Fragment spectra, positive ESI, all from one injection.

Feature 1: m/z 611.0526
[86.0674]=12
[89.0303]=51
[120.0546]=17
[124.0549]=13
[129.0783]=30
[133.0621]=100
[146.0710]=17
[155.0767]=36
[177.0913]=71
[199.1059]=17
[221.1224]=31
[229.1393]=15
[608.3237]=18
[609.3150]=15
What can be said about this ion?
Small ions: 146.0710 C8H8N3+. Retention 217 s.

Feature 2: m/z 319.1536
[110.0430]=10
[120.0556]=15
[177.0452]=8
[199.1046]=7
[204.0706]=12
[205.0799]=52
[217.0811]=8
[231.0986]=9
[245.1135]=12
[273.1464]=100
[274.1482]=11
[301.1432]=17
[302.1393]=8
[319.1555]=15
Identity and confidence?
Tentative composition C18H23O5+. A better scan would help confirm this. Retention 220 s.

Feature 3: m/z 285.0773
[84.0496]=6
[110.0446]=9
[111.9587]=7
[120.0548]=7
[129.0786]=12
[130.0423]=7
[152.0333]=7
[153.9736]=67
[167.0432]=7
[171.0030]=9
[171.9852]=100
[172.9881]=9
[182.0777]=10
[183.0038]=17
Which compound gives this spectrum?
Small ions: 120.0548 C6H6N3+. Retention 222 s.

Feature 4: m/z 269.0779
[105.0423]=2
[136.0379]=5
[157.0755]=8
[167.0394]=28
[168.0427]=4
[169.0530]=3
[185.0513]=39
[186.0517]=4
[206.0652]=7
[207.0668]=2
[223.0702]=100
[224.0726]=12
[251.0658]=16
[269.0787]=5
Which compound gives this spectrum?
Neutral losses: H2O to 251.0658. Small ions: 157.0755 C10H9N2+. Retention 226 s.

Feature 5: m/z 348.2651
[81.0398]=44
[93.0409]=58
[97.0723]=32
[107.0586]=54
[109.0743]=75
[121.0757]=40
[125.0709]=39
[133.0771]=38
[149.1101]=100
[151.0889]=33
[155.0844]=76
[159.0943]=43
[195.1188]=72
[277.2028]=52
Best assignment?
Small ions: 121.0757 C7H9N2+. Retention 230 s.

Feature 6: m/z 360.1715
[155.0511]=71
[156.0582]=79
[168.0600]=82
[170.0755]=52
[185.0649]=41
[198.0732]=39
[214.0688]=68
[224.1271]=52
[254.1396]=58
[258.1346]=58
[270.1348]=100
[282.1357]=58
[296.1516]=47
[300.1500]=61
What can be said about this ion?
Neutral losses: C2H4O2 to 300.1500. Retention 232 s.

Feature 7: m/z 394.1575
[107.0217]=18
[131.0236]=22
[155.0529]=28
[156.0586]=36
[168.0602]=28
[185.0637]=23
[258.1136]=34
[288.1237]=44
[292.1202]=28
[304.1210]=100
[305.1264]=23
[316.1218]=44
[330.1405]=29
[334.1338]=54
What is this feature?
Neutral losses: CH2O2 + H2O to 330.1405. Retention 232 s.

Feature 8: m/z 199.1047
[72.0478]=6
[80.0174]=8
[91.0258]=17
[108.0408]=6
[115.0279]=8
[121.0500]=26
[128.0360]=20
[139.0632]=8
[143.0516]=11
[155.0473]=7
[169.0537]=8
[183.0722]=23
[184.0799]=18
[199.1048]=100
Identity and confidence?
Neutral losses: C3H9NO2 to 108.0408. Retention 237 s.

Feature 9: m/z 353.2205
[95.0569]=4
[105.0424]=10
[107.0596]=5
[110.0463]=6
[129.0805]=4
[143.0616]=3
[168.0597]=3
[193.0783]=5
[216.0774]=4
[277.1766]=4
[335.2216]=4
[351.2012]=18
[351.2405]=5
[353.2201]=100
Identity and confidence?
Small ions: 107.0596 C6H7N2+. Retention 244 s.

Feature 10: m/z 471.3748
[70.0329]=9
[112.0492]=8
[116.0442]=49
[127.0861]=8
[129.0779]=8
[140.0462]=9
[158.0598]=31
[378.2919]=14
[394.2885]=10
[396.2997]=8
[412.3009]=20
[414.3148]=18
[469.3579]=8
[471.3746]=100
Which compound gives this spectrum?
Neutral losses: C3H9N to 412.3009. Retention 252 s.

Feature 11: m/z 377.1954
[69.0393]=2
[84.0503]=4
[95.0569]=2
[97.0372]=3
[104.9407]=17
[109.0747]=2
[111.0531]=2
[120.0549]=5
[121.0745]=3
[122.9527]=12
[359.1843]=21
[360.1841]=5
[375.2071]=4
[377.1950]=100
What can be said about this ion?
Neutral losses: H2O to 359.1843. Small ions: 120.0549 C6H6N3+. Retention 253 s.

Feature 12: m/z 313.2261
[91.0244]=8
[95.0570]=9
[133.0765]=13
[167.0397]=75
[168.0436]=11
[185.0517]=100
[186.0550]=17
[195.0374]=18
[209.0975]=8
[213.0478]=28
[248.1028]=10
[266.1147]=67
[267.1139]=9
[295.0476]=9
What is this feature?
Small ions: 133.0765 C8H9N2+. Retention 263 s.

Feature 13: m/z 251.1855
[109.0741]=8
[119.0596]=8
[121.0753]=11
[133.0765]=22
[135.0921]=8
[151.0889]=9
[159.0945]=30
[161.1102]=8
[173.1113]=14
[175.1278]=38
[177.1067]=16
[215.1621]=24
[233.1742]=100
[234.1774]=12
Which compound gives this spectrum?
Neutral losses: H2O to 233.1742. Small ions: 135.0921 C8H11N2+, 133.0765 C8H9N2+, 121.0753 C7H9N2+, 119.0596 C7H7N2+. Retention 267 s.

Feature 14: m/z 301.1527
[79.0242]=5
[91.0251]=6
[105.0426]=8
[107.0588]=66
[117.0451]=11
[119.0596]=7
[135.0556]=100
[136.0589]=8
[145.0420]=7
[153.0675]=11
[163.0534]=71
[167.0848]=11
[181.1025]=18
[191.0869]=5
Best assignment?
Small ions: 119.0596 C7H7N2+, 117.0451 C7H5N2+. Retention 267 s.

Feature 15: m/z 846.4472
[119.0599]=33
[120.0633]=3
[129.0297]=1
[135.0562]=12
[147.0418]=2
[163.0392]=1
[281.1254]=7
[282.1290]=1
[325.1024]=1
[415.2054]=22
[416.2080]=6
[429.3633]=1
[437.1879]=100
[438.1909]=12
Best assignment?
Tentative composition C48H64NO12+. Another ion of the same compound would help confirm this. Retention 274 s.
Peaks: 437.1879 = C33H25O+ | 415.2054 = C31H27O+

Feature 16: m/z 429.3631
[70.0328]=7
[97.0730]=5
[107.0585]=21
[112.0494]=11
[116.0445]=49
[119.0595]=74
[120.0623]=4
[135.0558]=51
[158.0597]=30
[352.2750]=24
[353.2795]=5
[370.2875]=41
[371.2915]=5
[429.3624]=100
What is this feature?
Neutral losses: C3H9N to 370.2875. Small ions: 119.0595 C7H7N2+. Retention 276 s.

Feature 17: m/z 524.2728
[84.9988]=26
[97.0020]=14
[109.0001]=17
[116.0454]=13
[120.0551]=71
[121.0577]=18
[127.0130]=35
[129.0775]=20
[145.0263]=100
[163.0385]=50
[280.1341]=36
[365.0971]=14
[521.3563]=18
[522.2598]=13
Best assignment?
Small ions: 120.0551 C6H6N3+. Retention 280 s.

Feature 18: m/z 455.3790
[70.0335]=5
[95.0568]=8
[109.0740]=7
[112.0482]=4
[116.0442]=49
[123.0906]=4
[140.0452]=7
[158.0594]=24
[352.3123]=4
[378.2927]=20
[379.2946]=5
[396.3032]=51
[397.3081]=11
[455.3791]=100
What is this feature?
Neutral losses: C3H9N to 396.3032. Small ions: 140.0452 C5H6N3O2+. Retention 287 s.

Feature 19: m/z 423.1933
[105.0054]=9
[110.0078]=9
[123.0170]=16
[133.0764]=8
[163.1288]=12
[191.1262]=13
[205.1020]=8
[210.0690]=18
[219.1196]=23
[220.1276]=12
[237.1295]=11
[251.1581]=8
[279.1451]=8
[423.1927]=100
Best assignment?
Small ions: 133.0764 C8H9N2+. Retention 287 s.

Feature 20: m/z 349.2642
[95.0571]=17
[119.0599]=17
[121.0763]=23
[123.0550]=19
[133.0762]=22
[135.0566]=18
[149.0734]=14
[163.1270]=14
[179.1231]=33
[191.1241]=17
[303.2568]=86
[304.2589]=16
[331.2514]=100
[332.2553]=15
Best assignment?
Neutral losses: CH2O2 to 303.2568. Small ions: 133.0762 C8H9N2+, 121.0763 C7H9N2+, 119.0599 C7H7N2+. Retention 289 s.

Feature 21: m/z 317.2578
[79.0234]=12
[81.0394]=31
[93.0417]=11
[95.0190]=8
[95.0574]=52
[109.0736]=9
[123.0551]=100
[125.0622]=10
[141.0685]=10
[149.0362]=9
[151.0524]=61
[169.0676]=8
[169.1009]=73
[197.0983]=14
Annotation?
Unknown. Retention 291 s.

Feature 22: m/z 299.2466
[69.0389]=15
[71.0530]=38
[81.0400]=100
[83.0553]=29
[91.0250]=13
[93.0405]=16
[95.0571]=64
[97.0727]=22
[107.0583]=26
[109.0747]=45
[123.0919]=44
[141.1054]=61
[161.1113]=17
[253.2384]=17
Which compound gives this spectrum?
Small ions: 123.0919 C7H11N2+. Retention 334 s.

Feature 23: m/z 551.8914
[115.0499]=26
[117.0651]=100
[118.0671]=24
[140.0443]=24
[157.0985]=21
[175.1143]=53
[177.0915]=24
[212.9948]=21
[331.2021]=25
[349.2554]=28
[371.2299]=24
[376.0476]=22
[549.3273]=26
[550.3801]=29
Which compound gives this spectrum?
Small ions: 117.0651 C4H9N2O2+, 115.0499 C4H7N2O2+. Retention 353 s.

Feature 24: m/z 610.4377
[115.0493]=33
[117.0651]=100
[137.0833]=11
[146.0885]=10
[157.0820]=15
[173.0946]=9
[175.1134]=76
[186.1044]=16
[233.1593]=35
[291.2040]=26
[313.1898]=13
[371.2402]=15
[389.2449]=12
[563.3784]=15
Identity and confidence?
Small ions: 117.0651 C4H9N2O2+, 115.0493 C4H7N2O2+. Retention 370 s.

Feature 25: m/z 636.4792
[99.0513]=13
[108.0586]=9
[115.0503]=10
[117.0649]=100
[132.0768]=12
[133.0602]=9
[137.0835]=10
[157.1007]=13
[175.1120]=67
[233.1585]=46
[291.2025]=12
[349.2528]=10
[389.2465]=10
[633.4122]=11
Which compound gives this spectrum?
Small ions: 157.1007 C12H13+, 115.0503 C4H7N2O2+. Retention 378 s.

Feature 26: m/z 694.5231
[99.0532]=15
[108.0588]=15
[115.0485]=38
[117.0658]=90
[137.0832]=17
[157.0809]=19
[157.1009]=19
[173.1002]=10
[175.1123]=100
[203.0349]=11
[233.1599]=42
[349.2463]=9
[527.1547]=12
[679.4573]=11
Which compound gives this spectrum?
Small ions: 157.1009 C12H13+, 117.0658 C4H9N2O2+. Retention 396 s.

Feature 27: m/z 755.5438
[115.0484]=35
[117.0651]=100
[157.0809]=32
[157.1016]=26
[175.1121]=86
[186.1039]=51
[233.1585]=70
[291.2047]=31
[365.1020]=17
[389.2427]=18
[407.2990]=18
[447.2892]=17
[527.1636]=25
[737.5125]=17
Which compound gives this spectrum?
Small ions: 157.1016 C12H13+, 117.0651 C4H9N2O2+. Retention 411 s.

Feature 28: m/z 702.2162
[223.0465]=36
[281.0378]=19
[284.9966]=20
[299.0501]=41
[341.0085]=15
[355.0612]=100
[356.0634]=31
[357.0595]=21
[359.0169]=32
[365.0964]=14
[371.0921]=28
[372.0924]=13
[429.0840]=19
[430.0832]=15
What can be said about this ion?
Tentative formulas, best first: C30H41NO16P+ 0.14. Retention 416 s.

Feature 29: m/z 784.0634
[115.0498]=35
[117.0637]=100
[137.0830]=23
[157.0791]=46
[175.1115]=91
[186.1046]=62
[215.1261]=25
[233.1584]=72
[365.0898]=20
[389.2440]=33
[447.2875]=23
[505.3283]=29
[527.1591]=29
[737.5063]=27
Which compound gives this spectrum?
Small ions: 115.0498 C4H7N2O2+. Retention 421 s.

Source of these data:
Mass spectrometer: impact HD
Study design: Amycolatopsis sp. AA4 was grown on ISP2 agar and extracted to profile its metabolites by LC-MS/MS. Culture extracts are run alongside uninoculated medium controls, analysis blanks and pooled QC samples.
Extract: 50% methanol in water
Method: C18 reversed phase, positive ESI, Q-TOF (impact HD)
Run type: medium control
Medium: ISP2 agar
Dataset: Amycolatopsis sp AA4 - small dataset
Tags: Amycolatopsis, Actinobacteria
